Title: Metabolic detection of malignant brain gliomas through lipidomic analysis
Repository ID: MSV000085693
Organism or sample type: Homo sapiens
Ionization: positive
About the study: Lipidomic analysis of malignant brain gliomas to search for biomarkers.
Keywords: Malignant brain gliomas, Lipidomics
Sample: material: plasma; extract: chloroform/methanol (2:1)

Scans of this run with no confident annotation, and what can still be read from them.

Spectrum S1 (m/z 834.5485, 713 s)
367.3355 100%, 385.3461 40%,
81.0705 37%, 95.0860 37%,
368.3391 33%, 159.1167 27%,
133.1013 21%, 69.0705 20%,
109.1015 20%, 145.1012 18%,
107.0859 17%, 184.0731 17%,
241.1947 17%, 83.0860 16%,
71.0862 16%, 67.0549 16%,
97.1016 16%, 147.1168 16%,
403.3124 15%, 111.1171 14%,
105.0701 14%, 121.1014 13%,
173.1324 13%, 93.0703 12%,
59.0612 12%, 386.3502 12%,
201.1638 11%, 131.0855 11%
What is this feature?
Fragments with one fitting formula: 147.1168 C11H15+, 145.1012 C11H13+, 133.1013 C10H13+, 131.0855 C10H11+, 121.1014 C9H13+, 111.1171 C8H15+, 109.1015 C8H13+, 107.0859 C8H11+, 105.0701 C8H9+, 97.1016 C7H13+, 95.0860 C7H11+, 93.0703 C7H9+, 83.0860 C6H11+, 81.0705 C6H9+, 71.0862 C5H11+, 69.0705 C5H9+, 67.0549 C5H7+, 59.0612 C2H7N2+. No confident formula. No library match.

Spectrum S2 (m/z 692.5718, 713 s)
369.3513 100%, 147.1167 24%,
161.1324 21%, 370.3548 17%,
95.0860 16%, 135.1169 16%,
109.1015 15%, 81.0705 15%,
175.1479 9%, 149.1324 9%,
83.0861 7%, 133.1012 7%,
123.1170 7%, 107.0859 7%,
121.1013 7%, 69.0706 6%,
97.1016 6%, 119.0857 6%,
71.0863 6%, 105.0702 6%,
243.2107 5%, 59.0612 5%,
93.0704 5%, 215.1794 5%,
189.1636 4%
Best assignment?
Fragments with one fitting formula: 135.1169 C10H15+, 133.1012 C10H13+, 123.1170 C9H15+, 121.1013 C9H13+, 119.0857 C9H11+, 109.1015 C8H13+, 107.0859 C8H11+, 105.0702 C8H9+, 97.1016 C7H13+, 95.0860 C7H11+, 83.0861 C6H11+, 81.0705 C6H9+, 71.0863 C5H11+, 69.0706 C5H9+. No confident formula. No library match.

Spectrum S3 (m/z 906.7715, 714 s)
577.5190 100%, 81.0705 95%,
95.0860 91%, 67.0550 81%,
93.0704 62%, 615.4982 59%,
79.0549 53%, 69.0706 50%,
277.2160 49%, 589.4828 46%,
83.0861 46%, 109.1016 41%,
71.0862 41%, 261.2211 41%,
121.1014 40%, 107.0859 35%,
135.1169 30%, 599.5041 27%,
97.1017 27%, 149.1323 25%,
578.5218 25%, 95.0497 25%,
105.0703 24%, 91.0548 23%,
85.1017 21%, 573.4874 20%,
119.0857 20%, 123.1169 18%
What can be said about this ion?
Ion formula probably C55H104NO8+.
Peak formulas, by exact mass: 67.0550: C5H7+ | 69.0706: C5H9+ | 71.0862: C5H11+ | 79.0549: C6H7+ | 81.0705: C6H9+ | 83.0861: C6H11+ | 85.1017: C6H13+ | 91.0548: C7H7+ | 93.0704: C7H9+ | 95.0497: C6H7O+ | 95.0860: C7H11+ | 97.1017: C7H13+ | 105.0703: C8H9+ | 107.0859: C8H11+ | 109.1016: C8H13+ | 119.0857: C9H11+ | 121.1014: C9H13+ | 123.1169: C9H15+ | 135.1169: C10H15+ | 149.1323: C11H17+ | 261.2211: C18H29O+ | 277.2160: C18H29O2+ | 573.4874: C37H65O4+ | 577.5190: C37H69O4+ | 589.4828: C37H65O5+

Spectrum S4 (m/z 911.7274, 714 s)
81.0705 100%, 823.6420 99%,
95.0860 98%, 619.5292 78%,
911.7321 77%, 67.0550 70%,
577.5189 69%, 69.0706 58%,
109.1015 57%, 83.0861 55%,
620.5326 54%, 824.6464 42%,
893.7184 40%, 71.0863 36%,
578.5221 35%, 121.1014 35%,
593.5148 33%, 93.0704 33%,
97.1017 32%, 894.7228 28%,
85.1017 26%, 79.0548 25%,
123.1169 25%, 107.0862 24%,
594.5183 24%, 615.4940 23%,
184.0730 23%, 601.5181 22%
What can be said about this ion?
Ion formula probably C55H100NaO8+. Estimated probability 0.54.
Peak formulas, by exact mass: 67.0550: C5H7+ | 69.0706: C5H9+ | 71.0863: C5H11+ | 79.0548: C6H7+ | 81.0705: C6H9+ | 83.0861: C6H11+ | 85.1017: C6H13+ | 93.0704: C7H9+ | 95.0860: C7H11+ | 97.1017: C7H13+ | 107.0862: C8H11+ | 109.1015: C8H13+ | 121.1014: C9H13+ | 123.1169: C9H15+ | 615.4940: C37H68NaO5+ | 823.6420: C50H88NaO7+ (loss of C5H12O) | 893.7184: C55H98NaO7+ (loss of H2O) | 911.7321: precursor

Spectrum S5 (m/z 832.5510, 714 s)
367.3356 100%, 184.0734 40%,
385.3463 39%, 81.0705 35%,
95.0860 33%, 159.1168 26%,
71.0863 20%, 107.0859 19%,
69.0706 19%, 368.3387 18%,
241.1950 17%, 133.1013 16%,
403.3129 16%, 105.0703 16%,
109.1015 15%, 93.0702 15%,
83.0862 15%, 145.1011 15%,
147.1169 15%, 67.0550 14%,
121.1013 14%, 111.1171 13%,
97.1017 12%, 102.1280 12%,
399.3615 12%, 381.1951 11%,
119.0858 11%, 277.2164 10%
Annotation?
Fragments with one fitting formula: 147.1169 C11H15+, 133.1013 C10H13+, 121.1013 C9H13+, 119.0858 C9H11+, 111.1171 C8H15+, 109.1015 C8H13+, 107.0859 C8H11+, 105.0703 C8H9+, 102.1280 C6H16N+, 97.1017 C7H13+, 95.0860 C7H11+, 93.0702 C7H9+, 83.0862 C6H11+, 81.0705 C6H9+, 71.0863 C5H11+, 69.0706 C5H9+, 67.0550 C5H7+. No confident formula. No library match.

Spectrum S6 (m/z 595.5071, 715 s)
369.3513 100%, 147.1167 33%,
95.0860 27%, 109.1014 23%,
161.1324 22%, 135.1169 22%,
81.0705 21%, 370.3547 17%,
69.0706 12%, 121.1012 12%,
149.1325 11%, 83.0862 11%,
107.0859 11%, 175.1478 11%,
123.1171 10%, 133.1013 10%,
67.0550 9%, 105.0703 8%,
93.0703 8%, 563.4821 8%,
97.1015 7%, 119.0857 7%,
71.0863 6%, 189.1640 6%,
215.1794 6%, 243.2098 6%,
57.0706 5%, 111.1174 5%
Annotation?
Candidate ion formulas, none certain: C40H67O3+ 0.68; C35H67N2O5+ 0.13. The first would be C40H66O3 as [M+H]+. If C40H67O3+: assigned ions: 563.4821 C39H63O2+, 369.3513 C27H45+, 243.2098 C18H27+, 215.1794 C16H23+, 189.1640 C14H21+, 175.1478 C13H19+, 161.1324 C12H17+, 149.1325 C11H17+, 147.1167 C11H15+, 135.1169 C10H15+, 133.1013 C10H13+, 123.1171 C9H15+, 121.1012 C9H13+, 119.0857 C9H11+, 111.1174 C8H15+, 109.1014 C8H13+, 107.0859 C8H11+, 105.0703 C8H9+, 97.1015 C7H13+, 95.0860 C7H11+, 93.0703 C7H9+, 83.0862 C6H11+, 81.0705 C6H9+, 71.0863 C5H11+, 69.0706 C5H9+, 67.0550 C5H7+, 57.0706 C4H9+. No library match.

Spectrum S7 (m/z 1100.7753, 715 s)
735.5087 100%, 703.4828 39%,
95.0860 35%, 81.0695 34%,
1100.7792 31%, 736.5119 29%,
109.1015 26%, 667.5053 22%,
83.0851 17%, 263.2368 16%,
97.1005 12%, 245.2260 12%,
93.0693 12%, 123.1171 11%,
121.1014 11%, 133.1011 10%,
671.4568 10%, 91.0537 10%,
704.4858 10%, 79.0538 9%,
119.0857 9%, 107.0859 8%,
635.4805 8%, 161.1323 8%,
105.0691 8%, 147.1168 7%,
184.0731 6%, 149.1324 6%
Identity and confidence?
Fragments with one fitting formula: 147.1168 C11H15+, 133.1011 C10H13+, 123.1171 C9H15+, 121.1014 C9H13+, 119.0857 C9H11+, 109.1015 C8H13+, 107.0859 C8H11+, 97.1005 C7H13+, 95.0860 C7H11+, 83.0851 C6H11+. No confident formula. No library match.

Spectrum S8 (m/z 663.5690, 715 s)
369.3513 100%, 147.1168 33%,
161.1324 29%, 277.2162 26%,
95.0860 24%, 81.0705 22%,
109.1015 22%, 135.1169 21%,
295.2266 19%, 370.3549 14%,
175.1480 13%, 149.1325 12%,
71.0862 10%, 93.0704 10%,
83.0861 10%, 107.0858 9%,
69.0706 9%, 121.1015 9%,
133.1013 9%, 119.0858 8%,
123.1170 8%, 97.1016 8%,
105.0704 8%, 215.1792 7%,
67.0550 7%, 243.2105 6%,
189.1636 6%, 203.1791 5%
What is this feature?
Tentatively CCCc1oc(CCCCCCCCC(=O)OC2CCC3(C)C(=CCC4C3CCC3(C)C(C(C)CCCC(C)C)CCC43)C2)c(C)c1C or a related isomer (C45H74O3, [M+H]+). Estimated probability 0.52.
Peak formulas, by exact mass: 67.0550: C5H7+ | 69.0706: C5H9+ | 71.0862: C5H11+ | 81.0705: C6H9+ | 83.0861: C6H11+ | 93.0704: C7H9+ | 95.0860: C7H11+ | 97.1016: C7H13+ | 105.0704: C8H9+ | 107.0858: C8H11+ | 109.1015: C8H13+ | 119.0858: C9H11+ | 121.1015: C9H13+ | 123.1170: C9H15+ | 133.1013: C10H13+ | 135.1169: C10H15+ | 147.1168: C11H15+ | 149.1325: C11H17+ | 161.1324: C12H17+ | 175.1480: C13H19+ | 189.1636: C14H21+ | 203.1791: C15H23+ | 215.1792: C16H23+ | 243.2105: C18H27+ | 277.2162: C18H29O2+ | 295.2266: C18H31O3+ | 369.3513: C27H45+

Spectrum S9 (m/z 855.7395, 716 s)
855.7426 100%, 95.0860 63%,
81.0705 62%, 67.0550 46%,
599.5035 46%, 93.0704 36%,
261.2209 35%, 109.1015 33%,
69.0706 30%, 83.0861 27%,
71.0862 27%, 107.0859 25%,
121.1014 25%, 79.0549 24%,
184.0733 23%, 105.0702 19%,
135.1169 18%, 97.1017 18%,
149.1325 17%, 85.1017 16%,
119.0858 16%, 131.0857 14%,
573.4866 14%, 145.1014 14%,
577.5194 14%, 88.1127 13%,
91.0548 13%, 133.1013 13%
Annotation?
Fragments with one fitting formula: 149.1325 C11H17+, 145.1014 C11H13+, 135.1169 C10H15+, 133.1013 C10H13+, 131.0857 C10H11+, 121.1014 C9H13+, 119.0858 C9H11+, 109.1015 C8H13+, 107.0859 C8H11+, 105.0702 C8H9+, 97.1017 C7H13+, 95.0860 C7H11+, 93.0704 C7H9+, 91.0548 C7H7+, 88.1127 C5H14N+, 85.1017 C6H13+, 83.0861 C6H11+, 81.0705 C6H9+, 79.0549 C6H7+, 71.0862 C5H11+, 69.0706 C5H9+, 67.0550 C5H7+. No confident formula. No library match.

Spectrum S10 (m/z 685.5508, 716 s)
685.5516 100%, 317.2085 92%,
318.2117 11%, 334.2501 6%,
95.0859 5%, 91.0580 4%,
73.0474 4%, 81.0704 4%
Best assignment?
Probably CE 18:3;O, C45H74O3, as [M+Na]+. Estimated probability 0.76.
Peak formulas, by exact mass: 81.0704: C6H9+ | 95.0859: C7H11+ | 317.2085: C18H30NaO3+ | 685.5516: precursor

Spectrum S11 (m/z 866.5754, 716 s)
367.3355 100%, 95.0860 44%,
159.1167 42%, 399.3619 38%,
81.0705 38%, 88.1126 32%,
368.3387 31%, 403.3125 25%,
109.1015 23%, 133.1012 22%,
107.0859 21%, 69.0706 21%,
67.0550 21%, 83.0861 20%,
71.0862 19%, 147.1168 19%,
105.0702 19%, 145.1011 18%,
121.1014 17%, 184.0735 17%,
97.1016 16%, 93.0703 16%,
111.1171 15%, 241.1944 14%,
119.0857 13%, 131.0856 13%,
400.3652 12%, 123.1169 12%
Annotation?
Fragments with one fitting formula: 133.1012 C10H13+, 131.0856 C10H11+, 123.1169 C9H15+, 121.1014 C9H13+, 119.0857 C9H11+, 111.1171 C8H15+, 109.1015 C8H13+, 107.0859 C8H11+, 105.0702 C8H9+, 97.1016 C7H13+, 95.0860 C7H11+, 93.0703 C7H9+, 88.1126 C5H14N+, 83.0861 C6H11+, 81.0705 C6H9+, 71.0862 C5H11+, 69.0706 C5H9+, 67.0550 C5H7+. No confident formula. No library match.

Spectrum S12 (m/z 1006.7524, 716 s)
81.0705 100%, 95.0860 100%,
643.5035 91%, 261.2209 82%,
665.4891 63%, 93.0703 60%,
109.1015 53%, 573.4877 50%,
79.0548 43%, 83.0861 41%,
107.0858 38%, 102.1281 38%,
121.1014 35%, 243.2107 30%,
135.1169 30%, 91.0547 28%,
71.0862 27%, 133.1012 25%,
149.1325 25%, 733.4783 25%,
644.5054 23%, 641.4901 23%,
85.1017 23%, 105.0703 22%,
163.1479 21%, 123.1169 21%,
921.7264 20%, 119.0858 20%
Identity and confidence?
Fragments with one fitting formula: 149.1325 C11H17+, 135.1169 C10H15+, 133.1012 C10H13+, 123.1169 C9H15+, 121.1014 C9H13+, 119.0858 C9H11+, 109.1015 C8H13+, 107.0858 C8H11+, 105.0703 C8H9+, 102.1281 C6H16N+, 95.0860 C7H11+, 93.0703 C7H9+, 91.0547 C7H7+, 85.1017 C6H13+, 83.0861 C6H11+, 81.0705 C6H9+, 79.0548 C6H7+, 71.0862 C5H11+. No confident formula. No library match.

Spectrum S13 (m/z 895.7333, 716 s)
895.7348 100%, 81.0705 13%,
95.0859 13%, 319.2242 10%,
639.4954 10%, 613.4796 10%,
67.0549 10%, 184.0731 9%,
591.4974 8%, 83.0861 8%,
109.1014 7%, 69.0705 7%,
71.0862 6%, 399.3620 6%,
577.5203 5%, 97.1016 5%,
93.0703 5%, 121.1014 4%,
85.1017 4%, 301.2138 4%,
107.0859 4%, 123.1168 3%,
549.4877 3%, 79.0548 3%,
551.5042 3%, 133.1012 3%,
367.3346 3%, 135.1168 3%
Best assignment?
Fragments with one fitting formula: 135.1168 C10H15+, 133.1012 C10H13+, 123.1168 C9H15+, 121.1014 C9H13+, 109.1014 C8H13+, 107.0859 C8H11+, 97.1016 C7H13+, 95.0859 C7H11+, 93.0703 C7H9+, 85.1017 C6H13+, 83.0861 C6H11+, 81.0705 C6H9+, 79.0548 C6H7+, 71.0862 C5H11+, 69.0705 C5H9+, 67.0549 C5H7+. No confident formula. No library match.

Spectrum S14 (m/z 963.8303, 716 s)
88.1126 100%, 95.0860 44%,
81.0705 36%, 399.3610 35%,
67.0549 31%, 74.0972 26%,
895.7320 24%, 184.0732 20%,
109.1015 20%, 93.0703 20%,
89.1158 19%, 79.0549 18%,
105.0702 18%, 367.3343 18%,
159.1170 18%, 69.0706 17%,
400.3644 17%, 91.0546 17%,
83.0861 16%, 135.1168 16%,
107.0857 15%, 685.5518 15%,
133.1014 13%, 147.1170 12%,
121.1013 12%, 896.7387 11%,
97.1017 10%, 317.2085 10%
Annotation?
Ion formula probably C58H111N2O8+. This ion alone may not settle the call. Estimated probability 0.67.
Peak formulas, by exact mass: 67.0549: C5H7+ | 69.0706: C5H9+ | 74.0972: C4H12N+ | 79.0549: C6H7+ | 81.0705: C6H9+ | 83.0861: C6H11+ | 88.1126: C5H14N+ | 91.0546: C7H7+ | 93.0703: C7H9+ | 95.0860: C7H11+ | 97.1017: C7H13+ | 105.0702: C8H9+ | 107.0857: C8H11+ | 109.1015: C8H13+ | 121.1013: C9H13+ | 133.1014: C10H13+ | 135.1168: C10H15+ | 147.1170: C11H15+ | 159.1170: C12H15+ | 317.2085: C15H29N2O5+

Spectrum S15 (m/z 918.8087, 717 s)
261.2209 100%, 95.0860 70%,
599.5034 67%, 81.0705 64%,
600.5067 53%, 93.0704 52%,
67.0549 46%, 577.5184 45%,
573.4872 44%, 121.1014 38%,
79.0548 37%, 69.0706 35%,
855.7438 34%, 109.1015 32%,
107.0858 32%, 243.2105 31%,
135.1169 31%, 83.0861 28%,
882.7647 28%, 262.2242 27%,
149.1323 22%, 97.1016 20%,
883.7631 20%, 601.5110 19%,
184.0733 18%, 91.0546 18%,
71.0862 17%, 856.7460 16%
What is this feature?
C57H108NO7+; most likely C57H104O7 as [M+NH4]+. No structure assigned. Class: Glycerolipids. Estimated probability 0.95.
Peak formulas, by exact mass: 67.0549: C5H7+ | 69.0706: C5H9+ | 71.0862: C5H11+ | 79.0548: C6H7+ | 81.0705: C6H9+ | 83.0861: C6H11+ | 91.0546: C7H7+ | 93.0704: C7H9+ | 95.0860: C7H11+ | 97.1016: C7H13+ | 107.0858: C8H11+ | 109.1015: C8H13+ | 121.1014: C9H13+ | 135.1169: C10H15+ | 149.1323: C11H17+ | 243.2105: C18H27+ | 261.2209: C18H29O+ | 573.4872: C37H65O4+ | 577.5184: C37H69O4+ | 855.7438: C55H99O6+ (loss of C2H9NO) | 882.7647: C57H102O6+•

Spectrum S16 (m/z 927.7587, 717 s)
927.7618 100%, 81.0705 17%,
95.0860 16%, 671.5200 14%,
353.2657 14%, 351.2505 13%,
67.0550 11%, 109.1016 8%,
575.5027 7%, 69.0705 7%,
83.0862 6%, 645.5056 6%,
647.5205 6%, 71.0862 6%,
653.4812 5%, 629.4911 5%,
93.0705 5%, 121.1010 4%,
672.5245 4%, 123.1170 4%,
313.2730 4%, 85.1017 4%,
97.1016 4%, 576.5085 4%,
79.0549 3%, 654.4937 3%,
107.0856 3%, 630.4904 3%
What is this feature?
Ion formula probably C56H104NaO8+. This ion alone may not settle the call. Estimated probability 0.72.
Peak formulas, by exact mass: 67.0550: C5H7+ | 69.0705: C5H9+ | 71.0862: C5H11+ | 79.0549: C6H7+ | 81.0705: C6H9+ | 83.0862: C6H11+ | 85.1017: C6H13+ | 93.0705: C7H9+ | 95.0860: C7H11+ | 97.1016: C7H13+ | 107.0856: C8H11+ | 109.1016: C8H13+ | 121.1010: C9H13+ | 123.1170: C9H15+ | 313.2730: C19H37O3+ | 351.2505: C19H36NaO4+ | 353.2657: C19H38NaO4+ | 645.5056: C38H70NaO6+ | 647.5205: C38H72NaO6+ | 671.5200: C40H72NaO6+ | 927.7618: precursor

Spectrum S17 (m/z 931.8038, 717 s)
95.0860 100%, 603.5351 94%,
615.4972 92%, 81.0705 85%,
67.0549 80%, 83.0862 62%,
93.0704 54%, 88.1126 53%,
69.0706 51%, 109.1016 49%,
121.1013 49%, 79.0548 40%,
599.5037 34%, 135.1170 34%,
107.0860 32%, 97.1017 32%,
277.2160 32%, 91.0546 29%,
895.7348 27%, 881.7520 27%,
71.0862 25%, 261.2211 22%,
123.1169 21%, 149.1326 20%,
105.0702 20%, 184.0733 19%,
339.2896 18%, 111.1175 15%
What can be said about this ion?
Ion formula probably C57H107N2O7+. This ion alone may not settle the call. Estimated probability 0.89.
Peak formulas, by exact mass: 67.0549: C5H7+ | 69.0706: C5H9+ | 71.0862: C5H11+ | 79.0548: C6H7+ | 81.0705: C6H9+ | 83.0862: C6H11+ | 88.1126: C5H14N+ | 91.0546: C7H7+ | 93.0704: C7H9+ | 95.0860: C7H11+ | 97.1017: C7H13+ | 105.0702: C8H9+ | 107.0860: C8H11+ | 109.1016: C8H13+ | 111.1175: C8H15+ | 121.1013: C9H13+ | 123.1169: C9H15+ | 135.1170: C10H15+ | 149.1326: C11H17+ | 261.2211: C18H29O+ | 277.2160: C18H29O2+ | 339.2896: C21H39O3+ | 881.7520: C56H99NO6+•

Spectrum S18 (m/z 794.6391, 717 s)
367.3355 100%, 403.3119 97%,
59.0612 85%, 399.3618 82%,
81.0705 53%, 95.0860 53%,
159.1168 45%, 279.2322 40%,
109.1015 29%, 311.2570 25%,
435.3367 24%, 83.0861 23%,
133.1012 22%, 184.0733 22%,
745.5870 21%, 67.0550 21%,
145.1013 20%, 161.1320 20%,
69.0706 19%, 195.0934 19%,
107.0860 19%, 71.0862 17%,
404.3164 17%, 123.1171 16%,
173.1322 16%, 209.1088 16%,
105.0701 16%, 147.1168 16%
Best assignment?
Fragments with one fitting formula: 145.1013 C11H13+, 133.1012 C10H13+, 123.1171 C9H15+, 109.1015 C8H13+, 107.0860 C8H11+, 105.0701 C8H9+, 95.0860 C7H11+, 83.0861 C6H11+, 81.0705 C6H9+, 71.0862 C5H11+, 69.0706 C5H9+, 67.0550 C5H7+, 59.0612 C2H7N2+. No confident formula. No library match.

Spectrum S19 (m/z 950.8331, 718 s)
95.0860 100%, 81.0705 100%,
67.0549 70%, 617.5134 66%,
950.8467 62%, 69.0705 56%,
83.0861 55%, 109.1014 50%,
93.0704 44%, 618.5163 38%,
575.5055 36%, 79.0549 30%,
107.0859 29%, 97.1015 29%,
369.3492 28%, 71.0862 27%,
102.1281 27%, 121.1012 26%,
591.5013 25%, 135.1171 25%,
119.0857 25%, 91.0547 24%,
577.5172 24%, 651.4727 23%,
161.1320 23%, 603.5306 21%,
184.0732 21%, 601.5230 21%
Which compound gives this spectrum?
Ion formula probably C58H110NO8+. What was isolated is the M+2 isotope of that ion. Estimated probability 0.54.
